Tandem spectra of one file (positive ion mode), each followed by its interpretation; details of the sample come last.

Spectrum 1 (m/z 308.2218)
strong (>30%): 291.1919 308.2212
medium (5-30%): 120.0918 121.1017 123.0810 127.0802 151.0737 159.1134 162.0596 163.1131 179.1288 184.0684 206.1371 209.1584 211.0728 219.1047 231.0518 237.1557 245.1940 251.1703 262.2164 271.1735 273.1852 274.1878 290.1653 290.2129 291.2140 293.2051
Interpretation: Composition C18H30NO3+; not identified further. Elutes at 3.9 min.

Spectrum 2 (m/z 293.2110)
strong (>30%): 275.2001 [C18H27O2+ loss of H2O] 293.2123 [precursor]
medium (5-30%): 107.0465 107.0860 [C8H11+] 121.0369 121.1041 123.1144 136.0820 152.1116 171.0790 171.1148 175.1061 197.1264 209.1119 211.1318 [C12H19O3+ loss of C6H10] 224.1221 231.1079 233.1524 [C15H21O2+ loss of C3H8O] 245.1522 [C16H21O2+ loss of C2H8O] 247.1978 249.1800 259.1787 265.2144 [C17H29O2+ loss of CO] 273.1863 275.1334 276.2037 277.2090 291.1982
Interpretation: C18H29O3+; most likely C18H28O3 as [M+H]+. No structure assigned. Estimated probability 0.79. Elutes at 4.0 min.

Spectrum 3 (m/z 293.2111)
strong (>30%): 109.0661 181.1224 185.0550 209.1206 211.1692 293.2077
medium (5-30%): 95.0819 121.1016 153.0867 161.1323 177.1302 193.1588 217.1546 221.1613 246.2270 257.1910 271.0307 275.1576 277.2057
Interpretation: Best ion formula, uncertain: C18H29O3+. Elutes at 3.8 min.

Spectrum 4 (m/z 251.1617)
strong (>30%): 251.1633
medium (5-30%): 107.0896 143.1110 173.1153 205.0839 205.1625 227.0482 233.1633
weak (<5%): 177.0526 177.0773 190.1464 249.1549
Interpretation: Best ion formula, uncertain: C13H24NaO3+. A better scan would help confirm this. Elutes at 4.0 min.

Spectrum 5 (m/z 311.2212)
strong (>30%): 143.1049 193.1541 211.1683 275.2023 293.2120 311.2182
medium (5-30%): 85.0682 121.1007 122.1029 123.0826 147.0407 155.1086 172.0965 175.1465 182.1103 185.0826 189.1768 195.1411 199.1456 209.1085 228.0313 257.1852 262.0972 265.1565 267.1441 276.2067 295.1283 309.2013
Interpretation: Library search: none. No confident formula. Mass differences fit H2O to 293.2120. Fragments with one fitting formula: 121.1007 C9H13+. Elutes at 3.7 min.

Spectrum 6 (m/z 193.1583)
strong (>30%): 135.1176 [C10H15+ loss of C3H6O] 175.1468 [C13H19+ loss of H2O] 193.1584 [precursor]
medium (5-30%): 105.0677 123.1138 134.1026 151.1063 161.0543 169.9617 176.1533
Interpretation: C13H21O+; most likely C13H20O as [M+H]+. No structure assigned. Estimated probability 0.71. Elutes at 3.9 min.
Ranked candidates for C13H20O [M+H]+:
Ionone, CC(=O)C=CC1C(C)=CCCC1(C)C (0.10)
none of these (0.90)

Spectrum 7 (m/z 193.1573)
strong (>30%): 175.1470 [C13H19+ loss of H2O] 193.1587 [precursor]
medium (5-30%): 93.0667 107.8917 135.1167 [C10H15+ loss of C3H6O] 147.0681 176.1484
Interpretation: Best ion formula, uncertain: C13H21O+. Estimated probability 0.83. Elutes at 3.9 min.

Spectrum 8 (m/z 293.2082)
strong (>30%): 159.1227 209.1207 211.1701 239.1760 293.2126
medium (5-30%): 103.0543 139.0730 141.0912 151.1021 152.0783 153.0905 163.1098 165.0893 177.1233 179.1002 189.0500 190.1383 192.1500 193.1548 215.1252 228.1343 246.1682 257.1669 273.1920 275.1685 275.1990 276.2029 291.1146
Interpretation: Best ion formula, uncertain: C18H29O3+. A better scan would help confirm this. Some main peaks are unassigned, so the spectrum may be mixed. Elutes at 3.8 min.

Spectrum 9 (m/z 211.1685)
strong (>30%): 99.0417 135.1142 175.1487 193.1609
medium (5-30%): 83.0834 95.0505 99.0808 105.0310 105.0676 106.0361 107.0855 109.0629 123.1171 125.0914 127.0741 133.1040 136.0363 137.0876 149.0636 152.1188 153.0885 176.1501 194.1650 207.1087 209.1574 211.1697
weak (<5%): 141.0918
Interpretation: C13H23O2+; most likely C13H22O2 as [M+H]+. No structure assigned. Elutes at 3.9 min.

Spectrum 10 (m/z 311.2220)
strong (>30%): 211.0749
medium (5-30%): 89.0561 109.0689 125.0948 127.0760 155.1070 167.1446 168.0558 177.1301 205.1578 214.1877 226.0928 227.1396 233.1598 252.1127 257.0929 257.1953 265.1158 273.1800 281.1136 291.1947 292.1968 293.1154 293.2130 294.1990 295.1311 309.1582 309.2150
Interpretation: Best ion formula, uncertain: C18H31O4+. Some main peaks are unassigned, so the spectrum may be mixed. Elutes at 3.9 min.

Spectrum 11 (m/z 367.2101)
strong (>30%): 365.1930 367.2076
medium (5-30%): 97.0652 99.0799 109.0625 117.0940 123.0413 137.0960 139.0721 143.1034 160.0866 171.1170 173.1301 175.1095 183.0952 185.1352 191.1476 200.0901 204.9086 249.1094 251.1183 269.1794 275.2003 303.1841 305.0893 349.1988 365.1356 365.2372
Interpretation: Best ion formula, uncertain: C20H31O6+. A better scan would help confirm this. Elutes at 3.7 min.

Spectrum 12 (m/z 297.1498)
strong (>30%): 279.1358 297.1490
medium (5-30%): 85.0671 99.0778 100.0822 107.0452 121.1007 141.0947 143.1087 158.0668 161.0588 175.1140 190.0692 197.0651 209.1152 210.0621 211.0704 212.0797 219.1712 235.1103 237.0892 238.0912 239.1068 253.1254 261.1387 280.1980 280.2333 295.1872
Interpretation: Best ion formula, uncertain: C19H21O3+. A better scan would help confirm this. Elutes at 3.8 min.

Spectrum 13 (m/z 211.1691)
strong (>30%): 99.0450 [C5H7O2+] 135.1175 [C10H15+ loss of C3H8O2] 175.1485 [C13H19+ loss of 2 H2O] 193.1603 211.1689 [precursor]
medium (5-30%): 92.0572 93.0665 98.0582 99.0803 [C6H11O+] 105.0337 107.0873 109.0957 111.0790 [C7H11O+] 119.0843 120.0930 123.0823 123.1103 133.1020 [C10H13+ loss of C3H10O2] 134.1061 136.1205 149.0622 151.1548 153.1242 155.1037 165.1239 176.1516 193.1222 207.2107
Interpretation: C13H23O2+; most likely C13H22O2 as [M+H]+. No structure assigned. A better scan would help confirm this. Estimated probability 0.85. Elutes at 3.9 min.

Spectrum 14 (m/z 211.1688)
strong (>30%): 99.0425 119.0831 175.1493 [C13H19+ loss of 2 H2O] 193.1570 [C13H21O+ loss of H2O] 211.1696 [precursor]
medium (5-30%): 93.0715 95.0866 [C7H11+] 100.0504 107.0876 133.1012 [C10H13+ loss of C3H10O2] 135.1164 [C10H15+ loss of C3H8O2] 149.0569 153.1278 [C10H17O+ loss of C3H6O] 161.0564 176.1521 179.0627 194.1506 195.1713
weak (<5%): 169.0731
Interpretation: C13H23O2+; most likely C13H22O2 as [M+H]+. No structure assigned. A better scan would help confirm this. Estimated probability 0.89. Elutes at 3.9 min.

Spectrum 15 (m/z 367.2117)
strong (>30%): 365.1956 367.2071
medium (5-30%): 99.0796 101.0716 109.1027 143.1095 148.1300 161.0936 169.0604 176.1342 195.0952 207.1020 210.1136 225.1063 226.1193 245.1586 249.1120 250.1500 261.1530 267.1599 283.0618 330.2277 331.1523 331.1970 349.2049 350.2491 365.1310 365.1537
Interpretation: Best ion formula, uncertain: C18H32NaO6+. A better scan would help confirm this. Elutes at 3.8 min.

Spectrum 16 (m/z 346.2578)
strong (>30%): 293.2100 [C18H29O3+ loss of 2 H2O + NH3] 311.2194 [C18H31O4+ loss of H2O + NH3]
medium (5-30%): 109.1014 [C8H13+] 123.0787 143.0708 [C7H11O3+] 155.1124 159.1237 185.0970 [C13H13O+] 193.1593 194.1546 203.1409 207.1004 211.1704 [C13H23O2+] 212.1720 229.0654 229.1335 246.0832 253.0404 264.1882 272.1278 274.1522 275.1904 291.1846 292.2035 309.2082 312.2157 [C17H30NO4+ loss of CH6O] 313.2396 314.1171
Interpretation: Best ion formula, uncertain: C18H36NO5+. Estimated probability 0.60. Elutes at 3.8 min.

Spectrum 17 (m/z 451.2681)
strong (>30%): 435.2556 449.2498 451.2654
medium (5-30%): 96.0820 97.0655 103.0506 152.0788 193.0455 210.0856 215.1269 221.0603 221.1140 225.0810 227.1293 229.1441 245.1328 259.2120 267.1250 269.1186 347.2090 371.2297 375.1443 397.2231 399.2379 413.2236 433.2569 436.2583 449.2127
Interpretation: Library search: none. No confident formula. Mass differences fit H2O to 433.2569. Fragments with one fitting formula: 97.0655 C6H9O+. Elutes at 3.7 min.

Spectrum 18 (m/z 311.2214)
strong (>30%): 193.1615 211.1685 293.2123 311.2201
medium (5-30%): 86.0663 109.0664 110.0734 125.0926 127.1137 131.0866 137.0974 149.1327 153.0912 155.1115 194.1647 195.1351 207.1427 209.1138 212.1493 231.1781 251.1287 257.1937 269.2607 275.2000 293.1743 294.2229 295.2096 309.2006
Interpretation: C18H31O4+; most likely C18H30O4 as [M+H]+. No structure assigned. Elutes at 3.7 min.

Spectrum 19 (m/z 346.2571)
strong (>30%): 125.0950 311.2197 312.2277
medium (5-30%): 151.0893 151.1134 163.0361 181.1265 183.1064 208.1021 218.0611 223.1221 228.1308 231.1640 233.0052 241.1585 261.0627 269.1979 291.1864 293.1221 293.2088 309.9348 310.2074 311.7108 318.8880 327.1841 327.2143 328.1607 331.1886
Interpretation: Best ion formula, uncertain: C18H36NO5+. Some main peaks are unassigned, so the spectrum may be mixed. Elutes at 3.9 min.

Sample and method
Source: Homo sapiens
Mass spectrometer: maXis
Preparation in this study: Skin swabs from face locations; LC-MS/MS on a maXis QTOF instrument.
Material: facial skin swab
Time: day 1, 24 hours after first use
Treatment: Colgate facial cleanser
Study: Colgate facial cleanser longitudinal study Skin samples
